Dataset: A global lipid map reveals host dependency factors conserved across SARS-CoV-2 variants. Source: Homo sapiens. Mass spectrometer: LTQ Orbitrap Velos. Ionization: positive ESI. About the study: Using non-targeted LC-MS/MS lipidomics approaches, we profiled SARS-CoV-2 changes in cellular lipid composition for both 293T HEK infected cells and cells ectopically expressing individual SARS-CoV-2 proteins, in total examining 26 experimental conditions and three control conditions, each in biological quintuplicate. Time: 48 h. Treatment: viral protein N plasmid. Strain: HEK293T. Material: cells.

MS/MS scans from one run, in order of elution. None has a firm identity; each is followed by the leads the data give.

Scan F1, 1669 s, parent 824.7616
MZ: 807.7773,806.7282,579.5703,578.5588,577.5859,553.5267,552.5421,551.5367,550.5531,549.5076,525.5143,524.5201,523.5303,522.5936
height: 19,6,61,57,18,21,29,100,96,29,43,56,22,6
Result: Best ion formula, uncertain: C51H100NO6+. The selected precursor is its M+2 isotope peak.

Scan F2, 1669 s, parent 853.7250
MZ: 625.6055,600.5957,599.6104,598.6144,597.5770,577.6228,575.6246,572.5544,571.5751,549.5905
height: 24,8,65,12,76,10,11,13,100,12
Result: The ion is C53H98NaO6+. A better scan would help confirm this.

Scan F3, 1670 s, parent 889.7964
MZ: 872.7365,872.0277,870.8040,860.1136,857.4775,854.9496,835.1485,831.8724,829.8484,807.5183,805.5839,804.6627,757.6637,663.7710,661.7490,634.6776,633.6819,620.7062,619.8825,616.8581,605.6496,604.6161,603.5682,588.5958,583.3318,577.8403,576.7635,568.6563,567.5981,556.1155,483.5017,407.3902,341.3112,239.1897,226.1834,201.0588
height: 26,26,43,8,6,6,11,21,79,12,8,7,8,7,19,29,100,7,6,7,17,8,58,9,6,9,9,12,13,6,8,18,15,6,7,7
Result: Best ion formula, uncertain: C55H105N2O6+. This ion alone may not settle the call.

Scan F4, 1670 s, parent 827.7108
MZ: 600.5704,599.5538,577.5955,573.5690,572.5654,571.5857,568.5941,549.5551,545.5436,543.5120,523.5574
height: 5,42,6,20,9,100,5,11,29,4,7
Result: The ion is C51H96NaO6+. A better scan would help confirm this.

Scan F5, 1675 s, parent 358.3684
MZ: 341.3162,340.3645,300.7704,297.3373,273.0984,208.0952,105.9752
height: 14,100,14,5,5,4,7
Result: Best ion formula, uncertain: C22H48NO2+. Much of the strong signal is not assigned to this ion.

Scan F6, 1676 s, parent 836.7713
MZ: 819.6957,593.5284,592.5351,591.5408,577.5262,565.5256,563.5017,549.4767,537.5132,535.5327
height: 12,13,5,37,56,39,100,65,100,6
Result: The ion is C52H102NO6+.

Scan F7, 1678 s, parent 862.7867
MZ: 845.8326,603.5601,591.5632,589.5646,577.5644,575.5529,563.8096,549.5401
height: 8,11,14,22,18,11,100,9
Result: Best ion formula, uncertain: C54H104NO6+. A better scan would help confirm this. Much of the strong signal is not assigned to this ion.

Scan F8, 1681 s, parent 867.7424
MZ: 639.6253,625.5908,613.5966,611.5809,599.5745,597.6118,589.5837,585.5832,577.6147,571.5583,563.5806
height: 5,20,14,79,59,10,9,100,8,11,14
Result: Likely formula C54H100O6 ([M+Na]+, ion C54H100NaO6+). Likely class: Glycerolipids. A better scan would help confirm this.
Assigned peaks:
599.5745 C39H76NaO2+
585.5832 C37H77O4+

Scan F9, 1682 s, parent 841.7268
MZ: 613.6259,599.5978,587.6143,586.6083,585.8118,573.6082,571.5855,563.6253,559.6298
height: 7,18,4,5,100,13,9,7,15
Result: The ion is C52H98NaO6+. A better scan would help confirm this. Much of the strong signal is not assigned to this ion.

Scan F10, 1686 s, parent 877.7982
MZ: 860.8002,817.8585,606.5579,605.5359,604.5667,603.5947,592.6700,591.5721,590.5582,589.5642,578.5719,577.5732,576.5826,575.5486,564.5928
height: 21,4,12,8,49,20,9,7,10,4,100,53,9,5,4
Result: The ion is C54H105N2O6+. This ion alone may not settle the call.

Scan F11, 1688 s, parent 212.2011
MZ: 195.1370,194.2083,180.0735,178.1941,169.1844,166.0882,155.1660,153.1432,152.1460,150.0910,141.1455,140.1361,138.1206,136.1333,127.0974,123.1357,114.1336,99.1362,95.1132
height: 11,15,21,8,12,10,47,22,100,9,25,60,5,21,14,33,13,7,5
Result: Best ion formula, uncertain: C13H26NO+. Much of the strong signal is not assigned to this ion.

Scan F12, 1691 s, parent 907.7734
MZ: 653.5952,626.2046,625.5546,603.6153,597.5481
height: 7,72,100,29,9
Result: The ion is C57H104NaO6+. A better scan would help confirm this.

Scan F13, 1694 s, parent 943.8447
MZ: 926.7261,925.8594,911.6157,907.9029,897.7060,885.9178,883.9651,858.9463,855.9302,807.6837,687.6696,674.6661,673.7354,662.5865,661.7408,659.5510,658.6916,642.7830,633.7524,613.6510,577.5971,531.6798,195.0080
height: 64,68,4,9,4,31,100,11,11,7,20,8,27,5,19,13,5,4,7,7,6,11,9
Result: Best ion formula, uncertain: C59H111N2O6+. This ion alone may not settle the call.

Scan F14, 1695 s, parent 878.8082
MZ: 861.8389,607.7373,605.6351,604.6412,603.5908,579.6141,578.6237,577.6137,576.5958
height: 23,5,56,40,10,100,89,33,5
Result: Best ion formula, uncertain: C55H106NO6+. The selected precursor is its M+2 isotope peak.

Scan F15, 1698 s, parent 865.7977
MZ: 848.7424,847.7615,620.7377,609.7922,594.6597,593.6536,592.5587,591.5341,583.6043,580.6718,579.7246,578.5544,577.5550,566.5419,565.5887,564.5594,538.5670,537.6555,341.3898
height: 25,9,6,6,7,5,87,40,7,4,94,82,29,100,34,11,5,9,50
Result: Best ion formula, uncertain: C53H105N2O6+. A better scan would help confirm this.

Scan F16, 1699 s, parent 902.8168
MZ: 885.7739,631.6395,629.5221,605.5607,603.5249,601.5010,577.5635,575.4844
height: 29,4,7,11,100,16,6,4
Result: The ion is C57H108NO6+. Likely class: Glycerolipids. A better scan would help confirm this.
Assigned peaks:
631.6395 C43H83O2+
603.5249 C38H69NO4+•
